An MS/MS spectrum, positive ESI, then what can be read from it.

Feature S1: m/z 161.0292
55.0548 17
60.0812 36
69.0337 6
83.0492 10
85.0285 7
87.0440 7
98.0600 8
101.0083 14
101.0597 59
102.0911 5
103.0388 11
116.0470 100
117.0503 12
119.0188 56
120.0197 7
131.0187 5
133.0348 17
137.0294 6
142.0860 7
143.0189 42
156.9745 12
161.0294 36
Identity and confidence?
Precursor loses H2O to 143.0189, CO to 133.0348, C2H2O to 119.0188, C2H4O2 to 101.0083. Small ions: 55.0548 C4H7+. No confident formula. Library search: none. Eluted at 0.3 min.

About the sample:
Sample origin: Homo sapiens
Acquired on: Q Exactive
Time: visit 1
Extract: ethanol-water (9:1)
Material: stool
Method: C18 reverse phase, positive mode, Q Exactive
Treatment: sleep restriction/sleep loss
Data set: ONR Primary - Stool
Tags: metabolomics, GNPS, Humans, Sleep
